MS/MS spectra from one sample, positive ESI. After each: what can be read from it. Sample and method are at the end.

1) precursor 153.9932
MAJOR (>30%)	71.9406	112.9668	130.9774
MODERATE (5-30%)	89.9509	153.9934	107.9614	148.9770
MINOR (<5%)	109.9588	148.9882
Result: Reads as inorganic or metal-containing ion. Eluted at 7.3 min.

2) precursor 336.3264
MAJOR (>30%)	319.2999 [C22H39O+ loss of NH3]	81.0701 [C6H9+]	95.0857 [C7H11+]	336.3264 [precursor]	69.0703 [C5H9+]	109.1013 [C8H13+]	83.0858 [C6H11+]	97.1013 [C7H13+]	301.2891 [C22H37+ loss of H2O + NH3]	67.0547 [C5H7+]	123.1170 [C9H15+]	121.1014 [C9H13+]	57.0704 [C4H9+]
MODERATE (5-30%)	55.0548 [C4H7+]	135.1168 [C10H15+]	111.1170 [C8H15+]	133.1014 [C10H13+]	93.0700 [C7H9+]	114.0914 [C6H12NO+]	107.0856 [C8H11+]	147.1170 [C11H15+]	137.1329 [C10H17+]	71.0859 [C5H11+]	161.1327 [C12H17+]	100.0757 [C5H10NO+]	119.0855 [C9H11+]	175.1484 [C13H19+]	149.1330 [C11H17+]	128.1069 [C7H14NO+]	105.0701 [C8H9+]	111.0806 [C7H11O+]	151.1482 [C11H19+]	91.0545 [C7H7+]	97.0650 [C6H9O+]	85.1013 [C6H13+]	205.1953 [C15H25+]
Result: A weak lead: FA 22:2 amide, C22H41NO, [M+H]+. Eluted at 6.9 min.

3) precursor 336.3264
MAJOR (>30%)	319.2999 [C22H39O+ loss of NH3]	95.0857 [C7H11+]	81.0701 [C6H9+]	336.3265 [precursor]	69.0703 [C5H9+]	83.0858 [C6H11+]	109.1013 [C8H13+]	97.1013 [C7H13+]	67.0547 [C5H7+]	123.1170 [C9H15+]	301.2891 [C22H37+ loss of H2O + NH3]
MODERATE (5-30%)	121.1013 [C9H13+]	135.1169 [C10H15+]	57.0704 [C4H9+]	55.0548 [C4H7+]	111.1170 [C8H15+]	133.1013 [C10H13+]	137.1328 [C10H17+]	107.0856 [C8H11+]	114.0914 [C6H12NO+]	71.0859 [C5H11+]	100.0758 [C5H10NO+]	93.0700 [C7H9+]	149.1325 [C11H17+]	128.1072 [C7H14NO+]	161.1327 [C12H17+]	147.1171 [C11H15+]	97.0649 [C6H9O+]	175.1481 [C13H19+]	85.1012 [C6H13+]	119.0856 [C9H11+]	111.0805 [C7H11O+]	163.1486 [C12H19+]	142.1227 [C8H16NO+]	105.0699 [C8H9+]	125.0961 [C8H13O+]
Result: A weak lead: FA 22:2 amide, C22H41NO, [M+H]+. Eluted at 7.9 min.

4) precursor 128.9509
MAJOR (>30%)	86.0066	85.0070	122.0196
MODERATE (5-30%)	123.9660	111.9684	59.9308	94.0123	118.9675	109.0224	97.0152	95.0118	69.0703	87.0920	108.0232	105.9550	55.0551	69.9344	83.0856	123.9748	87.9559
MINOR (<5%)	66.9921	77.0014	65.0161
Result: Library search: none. No confident formula. Eluted at 6.0 min.

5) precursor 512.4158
MAJOR (>30%)	89.0598 [C4H9O2+]	133.0861 [C6H13O3+]
MODERATE (5-30%)	57.0704 [C4H9+]	71.0859 [C5H11+]	177.1124 [C8H17O4+]	85.1014 [C6H13+]	327.2017 [C14H31O8+]	257.2482 [C16H33O2+]	495.3902 [C26H55O8+ loss of NH3]
MINOR (<5%)	73.0652 [C4H9O+]	107.0707 [C4H11O3+]	117.0911 [C6H13O2+]	99.1167	97.1020	113.1331	301.2762
Result: Tentatively Dodecylheptaglycol, CCCCCCCCCCCCOCCOCCOCCOCCOCCOCCOCCO or a related isomer (C26H54O8, [M+NH4]+). Class: Organooxygen compounds. Eluted at 6.6 min.
Possible structures for C26H54O8 [M+NH4]+ (probability): 0.53 Dodecylheptaglycol, CCCCCCCCCCCCOCCOCCOCCOCCOCCOCCOCCO | 0.47 not listed

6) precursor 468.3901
MAJOR (>30%)	89.0599	133.0860
MODERATE (5-30%)	57.0704 [C4H9+]	71.0860 [C5H11+]	85.1014 [C6H13+]	177.1121	451.3617	283.1754 [C12H27O7+]	257.2474 [C16H33O2+]
MINOR (<5%)	73.0652 [C4H9O+]	87.0441 [C4H7O2+]	107.0705 [C4H11O3+]	130.0870
Result: Tentatively Hexaethylene glycol monododecyl ether, CCCCCCCCCCCCOCCOCCOCCOCCOCCOCCO or a related isomer (C24H50O7, [M+NH4]+). Class: Organooxygen compounds. Eluted at 6.7 min.
Possible structures for C24H50O7 [M+NH4]+ (probability): 0.57 Hexaethylene glycol monododecyl ether, CCCCCCCCCCCCOCCOCCOCCOCCOCCOCCO | 0.43 not listed

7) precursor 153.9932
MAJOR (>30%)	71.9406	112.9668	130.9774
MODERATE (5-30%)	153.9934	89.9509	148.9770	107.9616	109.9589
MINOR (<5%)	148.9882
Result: Reads as inorganic or metal-containing ion. Eluted at 6.2 min.

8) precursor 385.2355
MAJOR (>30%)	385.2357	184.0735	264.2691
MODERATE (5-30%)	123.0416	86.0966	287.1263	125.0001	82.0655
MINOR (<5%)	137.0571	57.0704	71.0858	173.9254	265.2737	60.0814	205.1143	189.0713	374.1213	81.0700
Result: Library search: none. No confident formula. Eluted at 8.1 min.

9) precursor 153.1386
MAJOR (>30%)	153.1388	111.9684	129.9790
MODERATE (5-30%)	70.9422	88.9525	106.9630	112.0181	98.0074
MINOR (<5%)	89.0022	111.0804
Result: Reads as inorganic or metal-containing ion. Eluted at 7.1 min.

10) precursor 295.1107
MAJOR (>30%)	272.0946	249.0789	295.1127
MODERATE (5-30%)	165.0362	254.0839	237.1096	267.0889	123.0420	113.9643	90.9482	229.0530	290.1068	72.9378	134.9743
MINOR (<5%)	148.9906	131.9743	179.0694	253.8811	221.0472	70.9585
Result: Reads as iron adduct ion (FeC13H23N2O2+). Eluted at 5.3 min.

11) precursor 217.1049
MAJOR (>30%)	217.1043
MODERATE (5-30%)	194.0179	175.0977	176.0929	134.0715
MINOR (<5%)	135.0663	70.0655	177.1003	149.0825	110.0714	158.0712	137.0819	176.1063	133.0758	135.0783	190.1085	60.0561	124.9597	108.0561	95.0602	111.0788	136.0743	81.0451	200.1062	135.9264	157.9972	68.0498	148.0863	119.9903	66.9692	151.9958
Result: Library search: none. No confident formula. Eluted at 9.9 min.

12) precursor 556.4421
MAJOR (>30%)	89.0599 [C4H9O2+]	133.0861 [C6H13O3+]
MODERATE (5-30%)	71.0859 [C5H11+]	57.0704 [C4H9+]	85.1013 [C6H13+]	177.1121 [C8H17O4+]	73.0653 [C4H9O+]	257.2474 [C16H33O2+]	539.4132
MINOR (<5%)	130.0865	117.0911 [C6H13O2+]	97.1013 [C7H13+]	99.1171	87.0440	301.2752
Result: Likely Octaethylene glycol monododecyl ether, CCCCCCCCCCCCOCCOCCOCCOCCOCCOCCOCCOCCO or a close isomer (C28H58O9, [M+NH4]+). Class: Organooxygen compounds. Eluted at 6.6 min.
Possible structures for C28H58O9 [M+NH4]+ (probability): 0.74 Octaethylene glycol monododecyl ether, CCCCCCCCCCCCOCCOCCOCCOCCOCCOCCOCCOCCO | 0.26 not listed

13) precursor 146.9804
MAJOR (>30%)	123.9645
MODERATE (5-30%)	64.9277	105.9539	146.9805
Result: Reads as magnesium adduct ion (MgC2H4N2O2Cl+). Eluted at 9.3 min.

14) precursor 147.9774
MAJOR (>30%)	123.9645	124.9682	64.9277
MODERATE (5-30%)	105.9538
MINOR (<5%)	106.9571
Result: Reads as inorganic or metal-containing ion. Eluted at 6.8 min.

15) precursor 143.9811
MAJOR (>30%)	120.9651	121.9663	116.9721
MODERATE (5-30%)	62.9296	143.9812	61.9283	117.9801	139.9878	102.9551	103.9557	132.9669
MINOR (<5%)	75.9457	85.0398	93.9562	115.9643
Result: Reads as inorganic or metal-containing ion. Eluted at 9.1 min.

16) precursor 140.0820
MAJOR (>30%)	98.0714 [C4H8N3+ loss of C2H2O]	122.0714 [C6H8N3+ loss of H2O]	140.0819 [precursor]	116.9720
MODERATE (5-30%)	99.0554 [C4H7N2O+ loss of C2H3N]	57.9353	58.0292 [C2H4NO+ loss of C4H6N2]
MINOR (<5%)	57.0453 [C2H5N2+ loss of C4H5NO]	71.0607	98.9613
Result: C6H10N3O+; most likely C6H9N3O as [M+H]+. No structure assigned. Eluted at 9.6 min.

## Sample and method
Source: Homo sapiens
Mass spectrometer: Q Exactive
Preparation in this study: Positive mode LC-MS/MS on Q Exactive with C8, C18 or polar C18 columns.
Run details: method: positive mode, C8 column, Q Exactive
Project: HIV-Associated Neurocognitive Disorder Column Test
Keywords: HIV, plasma, CSF, C18, C18 polar
